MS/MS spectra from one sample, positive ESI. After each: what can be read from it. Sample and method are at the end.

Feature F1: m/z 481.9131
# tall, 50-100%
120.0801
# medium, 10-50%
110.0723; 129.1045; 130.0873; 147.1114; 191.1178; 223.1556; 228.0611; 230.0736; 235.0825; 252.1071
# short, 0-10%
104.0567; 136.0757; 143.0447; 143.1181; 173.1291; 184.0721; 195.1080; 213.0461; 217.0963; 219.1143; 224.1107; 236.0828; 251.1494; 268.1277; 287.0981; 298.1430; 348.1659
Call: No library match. No formula scored well. Low-mass fragments fit 143.1181 C7H15N2O+, 143.0447 C5H7N2O3+, 136.0757 C8H10NO+, 120.0801 C8H10N+. Commonly read as 120.0801 (phenylalanine immonium), though other structures fit. RT = 3.3 min

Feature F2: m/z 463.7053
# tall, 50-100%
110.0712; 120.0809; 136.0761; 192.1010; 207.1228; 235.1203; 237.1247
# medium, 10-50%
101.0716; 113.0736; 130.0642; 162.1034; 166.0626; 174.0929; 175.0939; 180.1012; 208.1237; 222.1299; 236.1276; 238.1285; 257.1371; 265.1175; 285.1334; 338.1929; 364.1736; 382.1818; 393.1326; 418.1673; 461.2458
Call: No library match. No formula scored well. Low-mass fragments fit 136.0761 C8H10NO+, 130.0642 C9H8N+, 120.0809 C8H10N+, 110.0712 C5H8N3+. Commonly read as 136.0761 (tyrosine immonium), 130.0642 (indole methylene), 120.0809 (phenylalanine immonium), though other structures fit. RT = 3.4 min

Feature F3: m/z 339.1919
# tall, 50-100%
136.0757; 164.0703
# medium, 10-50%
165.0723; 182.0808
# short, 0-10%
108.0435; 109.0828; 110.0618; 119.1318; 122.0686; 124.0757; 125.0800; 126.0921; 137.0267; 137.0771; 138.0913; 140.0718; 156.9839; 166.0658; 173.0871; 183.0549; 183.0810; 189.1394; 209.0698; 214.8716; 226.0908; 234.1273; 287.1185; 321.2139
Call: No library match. Candidate ion formulas, none certain: C17H27N2O5+ 0.14. Low-mass fragments fit 136.0757 C8H10NO+, 124.0757 C7H10NO+. Commonly read as 136.0757 (tyrosine immonium), though other structures fit. RT = 3.6 min

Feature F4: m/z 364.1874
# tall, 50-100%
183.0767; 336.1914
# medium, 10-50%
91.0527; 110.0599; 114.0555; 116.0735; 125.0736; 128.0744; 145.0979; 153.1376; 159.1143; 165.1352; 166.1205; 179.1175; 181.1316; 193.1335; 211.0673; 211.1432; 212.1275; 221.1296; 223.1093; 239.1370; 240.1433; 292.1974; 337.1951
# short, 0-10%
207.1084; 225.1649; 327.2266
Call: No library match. No formula scored well. Neutral losses: CO to 336.1914. Low-mass fragments fit 110.0599 C6H8NO+. RT = 3.7 min

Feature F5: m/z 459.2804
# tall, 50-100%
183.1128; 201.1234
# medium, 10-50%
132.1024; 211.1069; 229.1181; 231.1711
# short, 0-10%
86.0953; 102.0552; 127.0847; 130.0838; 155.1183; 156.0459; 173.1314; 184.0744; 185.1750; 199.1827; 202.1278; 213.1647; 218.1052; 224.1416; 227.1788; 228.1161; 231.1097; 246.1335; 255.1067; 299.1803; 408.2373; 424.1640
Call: C21H39N4O7+; most likely C21H38N4O7 as [M+H]+. No structure assigned. RT = 3.0 min.
Assigned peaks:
- 86.0953 C5H12N+
- 102.0552 C4H8NO2+
- 132.1024 C6H14NO2+
- 155.1183 C8H15N2O+
- 173.1314 C13H17+
- 183.1128 C9H15N2O2+
- 185.1750 C9H21N4+
- 201.1234 C9H17N2O3+
- 211.1069 C10H15N2O3+
- 227.1788 C17H23+
- 229.1181 C10H17N2O4+
- 246.1335 C11H20NO5+
- 299.1803 C11H27N2O7+

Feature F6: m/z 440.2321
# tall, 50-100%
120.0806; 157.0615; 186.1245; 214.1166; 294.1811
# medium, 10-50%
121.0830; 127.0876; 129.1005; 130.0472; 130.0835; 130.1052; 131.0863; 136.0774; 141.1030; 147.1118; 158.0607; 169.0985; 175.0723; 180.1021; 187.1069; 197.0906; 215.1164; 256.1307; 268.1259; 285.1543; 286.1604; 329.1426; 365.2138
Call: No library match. No formula scored well. Low-mass fragments fit 120.0806 C8H10N+. Commonly read as 120.0806 (phenylalanine immonium), though other structures fit. RT = 2.9 min

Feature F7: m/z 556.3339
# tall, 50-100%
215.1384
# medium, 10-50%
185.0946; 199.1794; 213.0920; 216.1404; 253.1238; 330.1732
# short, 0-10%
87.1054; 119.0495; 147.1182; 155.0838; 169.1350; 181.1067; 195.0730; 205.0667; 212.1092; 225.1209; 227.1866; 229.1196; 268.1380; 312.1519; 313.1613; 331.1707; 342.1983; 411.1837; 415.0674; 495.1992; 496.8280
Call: Ion formula probably C26H46N5O8+. RT = 3.2 min.
Assigned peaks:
- 119.0495 C8H7O+
- 181.1067 C7H17O5+
- 185.0946 C11H11N3+•
- 199.1794 C11H23N2O+
- 215.1384 C10H19N2O3+
- 227.1866 C11H23N4O+
- 268.1380 C10H22NO7+
- 342.1983 C11H28N5O7+

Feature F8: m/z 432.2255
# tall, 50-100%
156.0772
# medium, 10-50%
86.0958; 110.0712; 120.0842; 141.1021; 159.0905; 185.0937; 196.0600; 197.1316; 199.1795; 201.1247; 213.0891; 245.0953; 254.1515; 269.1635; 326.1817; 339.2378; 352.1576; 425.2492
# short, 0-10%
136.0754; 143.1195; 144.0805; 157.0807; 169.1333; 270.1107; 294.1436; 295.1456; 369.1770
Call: Ion formula probably C21H30N5O5+. This scan alone may not settle the call. RT = 3.3 min.
Assigned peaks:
- 86.0958 C5H12N+
- 110.0712 C5H8N3+
- 136.0754 C8H10NO+
- 141.1021 C7H13N2O+
- 144.0805 C10H10N+
- 156.0772 C6H10N3O2+
- 159.0905 C10H11N2+
- 169.1333 C9H17N2O+
- 185.0937 C11H11N3+•
- 196.0600 C9H10NO4+
- 197.1316 C15H17+
- 199.1795 C11H23N2O+
- 213.0891 C12H11N3O+•
- 245.0953 C18H13O+
- 269.1635 C17H21N2O+
- 294.1436 C14H20N3O4+
- 326.1817 C14H24N5O4+

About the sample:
Sample origin: Mus musculus
Acquired on: impact
Run details: health: healthy; material: caecum tissue; method: C18 RP-UHPLC, Bruker Maxis Impact, positive ESI; extract: methanol-water (1:1)
Study: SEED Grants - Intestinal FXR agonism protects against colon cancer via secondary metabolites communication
Tags: SEED Grants, Mouse, GNPS, Metabolomics
